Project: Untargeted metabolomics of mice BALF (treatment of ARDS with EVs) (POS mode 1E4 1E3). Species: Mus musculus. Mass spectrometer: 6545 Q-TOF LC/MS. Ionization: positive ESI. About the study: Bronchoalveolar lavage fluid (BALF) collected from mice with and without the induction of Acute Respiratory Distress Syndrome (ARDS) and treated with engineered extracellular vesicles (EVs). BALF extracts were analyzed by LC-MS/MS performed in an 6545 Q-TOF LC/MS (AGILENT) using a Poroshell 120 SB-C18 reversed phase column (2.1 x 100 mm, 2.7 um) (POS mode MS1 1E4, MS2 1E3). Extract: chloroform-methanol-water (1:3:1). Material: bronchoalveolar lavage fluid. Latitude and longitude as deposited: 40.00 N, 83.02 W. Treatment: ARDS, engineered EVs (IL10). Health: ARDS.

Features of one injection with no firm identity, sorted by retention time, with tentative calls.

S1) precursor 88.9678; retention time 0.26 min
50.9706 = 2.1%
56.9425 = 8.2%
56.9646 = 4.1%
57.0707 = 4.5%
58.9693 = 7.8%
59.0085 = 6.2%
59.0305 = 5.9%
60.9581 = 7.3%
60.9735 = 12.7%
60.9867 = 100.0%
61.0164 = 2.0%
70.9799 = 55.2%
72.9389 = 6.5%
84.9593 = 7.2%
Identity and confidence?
Reads as inorganic or metal-containing ion.

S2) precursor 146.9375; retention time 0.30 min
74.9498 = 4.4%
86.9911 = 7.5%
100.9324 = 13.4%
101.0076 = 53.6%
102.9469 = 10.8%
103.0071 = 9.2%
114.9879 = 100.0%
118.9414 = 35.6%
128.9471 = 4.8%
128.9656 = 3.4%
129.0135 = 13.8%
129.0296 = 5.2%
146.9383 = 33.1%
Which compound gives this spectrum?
Reads as inorganic or metal-containing ion.

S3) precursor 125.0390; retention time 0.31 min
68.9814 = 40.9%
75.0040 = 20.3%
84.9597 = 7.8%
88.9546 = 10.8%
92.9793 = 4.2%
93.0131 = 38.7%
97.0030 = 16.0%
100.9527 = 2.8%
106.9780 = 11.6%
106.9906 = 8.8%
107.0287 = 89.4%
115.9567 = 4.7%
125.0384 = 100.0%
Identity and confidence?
Probably not a sample metabolite as such: aluminium adduct ion, AlC2H10O4+.

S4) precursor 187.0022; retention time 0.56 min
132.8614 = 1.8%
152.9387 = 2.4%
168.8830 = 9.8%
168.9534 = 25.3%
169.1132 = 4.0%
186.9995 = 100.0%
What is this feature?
Reads as inorganic or metal-containing ion.

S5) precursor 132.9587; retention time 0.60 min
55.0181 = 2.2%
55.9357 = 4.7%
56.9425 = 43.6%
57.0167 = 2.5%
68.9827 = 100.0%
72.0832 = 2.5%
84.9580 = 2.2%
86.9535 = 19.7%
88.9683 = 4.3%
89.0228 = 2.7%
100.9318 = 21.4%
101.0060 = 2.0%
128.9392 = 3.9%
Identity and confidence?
Reads as inorganic or metal-containing ion.

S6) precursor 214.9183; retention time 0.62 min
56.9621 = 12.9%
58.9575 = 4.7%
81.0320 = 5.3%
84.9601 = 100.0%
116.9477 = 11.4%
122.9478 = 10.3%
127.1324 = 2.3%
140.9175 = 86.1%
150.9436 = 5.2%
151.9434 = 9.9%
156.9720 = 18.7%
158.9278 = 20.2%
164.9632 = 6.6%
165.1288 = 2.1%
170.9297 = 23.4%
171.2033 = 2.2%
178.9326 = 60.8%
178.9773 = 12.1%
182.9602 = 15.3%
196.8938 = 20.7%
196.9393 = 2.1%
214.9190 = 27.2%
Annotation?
Reads as inorganic or metal-containing ion.

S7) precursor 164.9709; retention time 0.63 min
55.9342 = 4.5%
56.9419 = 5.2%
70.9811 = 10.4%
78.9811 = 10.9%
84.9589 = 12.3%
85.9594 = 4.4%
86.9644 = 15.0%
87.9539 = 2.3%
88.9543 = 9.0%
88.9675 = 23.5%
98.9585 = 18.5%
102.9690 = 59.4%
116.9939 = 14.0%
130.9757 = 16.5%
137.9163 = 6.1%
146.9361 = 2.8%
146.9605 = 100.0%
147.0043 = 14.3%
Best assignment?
Reads as inorganic or metal-containing ion.

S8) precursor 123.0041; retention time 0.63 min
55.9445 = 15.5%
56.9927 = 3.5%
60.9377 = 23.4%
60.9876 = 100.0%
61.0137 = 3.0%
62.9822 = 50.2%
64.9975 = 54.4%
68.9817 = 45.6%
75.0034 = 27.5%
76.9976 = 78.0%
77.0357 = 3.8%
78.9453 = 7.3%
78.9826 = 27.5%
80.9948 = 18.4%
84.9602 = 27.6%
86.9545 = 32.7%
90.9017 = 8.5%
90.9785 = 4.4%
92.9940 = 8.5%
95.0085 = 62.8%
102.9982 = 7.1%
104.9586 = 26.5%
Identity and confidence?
Mass differences fit CO to 95.0085, CH2O2 to 76.9976, C2H4O2 to 62.9822.

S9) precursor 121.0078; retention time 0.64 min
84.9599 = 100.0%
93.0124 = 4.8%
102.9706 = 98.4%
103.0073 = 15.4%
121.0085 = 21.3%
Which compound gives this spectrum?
Reads as inorganic or metal-containing ion.

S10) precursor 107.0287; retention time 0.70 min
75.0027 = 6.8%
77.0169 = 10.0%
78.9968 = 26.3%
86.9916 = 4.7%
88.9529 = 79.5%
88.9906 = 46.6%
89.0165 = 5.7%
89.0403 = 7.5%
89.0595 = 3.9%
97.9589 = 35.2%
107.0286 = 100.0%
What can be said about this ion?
Mass differences fit C2H4 to 78.9968, CH2O to 77.0169.

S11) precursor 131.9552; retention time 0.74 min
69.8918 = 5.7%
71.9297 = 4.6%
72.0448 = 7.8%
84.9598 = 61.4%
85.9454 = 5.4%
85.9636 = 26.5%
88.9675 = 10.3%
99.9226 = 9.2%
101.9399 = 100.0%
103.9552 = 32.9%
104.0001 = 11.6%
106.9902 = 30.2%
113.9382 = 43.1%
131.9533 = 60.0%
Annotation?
Reads as inorganic or metal-containing ion.

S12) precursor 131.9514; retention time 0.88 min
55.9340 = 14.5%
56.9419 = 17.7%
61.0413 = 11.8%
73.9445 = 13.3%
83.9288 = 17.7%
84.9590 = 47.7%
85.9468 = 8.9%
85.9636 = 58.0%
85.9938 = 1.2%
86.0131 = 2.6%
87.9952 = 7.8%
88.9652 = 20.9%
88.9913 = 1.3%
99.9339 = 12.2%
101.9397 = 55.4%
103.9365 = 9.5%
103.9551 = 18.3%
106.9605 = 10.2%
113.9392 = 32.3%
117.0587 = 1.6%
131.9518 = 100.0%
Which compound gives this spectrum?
Reads as inorganic or metal-containing ion.

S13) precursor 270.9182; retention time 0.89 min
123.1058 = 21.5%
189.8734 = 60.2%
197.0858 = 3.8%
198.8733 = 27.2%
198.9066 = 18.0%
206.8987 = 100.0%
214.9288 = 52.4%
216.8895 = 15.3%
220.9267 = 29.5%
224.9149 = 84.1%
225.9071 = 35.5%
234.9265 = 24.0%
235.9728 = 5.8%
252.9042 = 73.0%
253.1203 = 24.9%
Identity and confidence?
Reads as inorganic or metal-containing ion.

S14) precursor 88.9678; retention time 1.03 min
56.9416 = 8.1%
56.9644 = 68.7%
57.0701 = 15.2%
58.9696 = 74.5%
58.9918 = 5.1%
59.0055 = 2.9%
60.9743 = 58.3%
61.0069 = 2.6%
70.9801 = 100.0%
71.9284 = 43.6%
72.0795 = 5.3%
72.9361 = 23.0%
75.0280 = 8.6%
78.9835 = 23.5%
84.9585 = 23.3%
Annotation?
Reads as inorganic or metal-containing ion. This scan alone may not settle the call.

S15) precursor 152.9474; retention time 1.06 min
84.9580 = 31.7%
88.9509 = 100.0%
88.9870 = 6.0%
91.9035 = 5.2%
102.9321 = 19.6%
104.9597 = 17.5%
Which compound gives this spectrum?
Reads as inorganic or metal-containing ion.
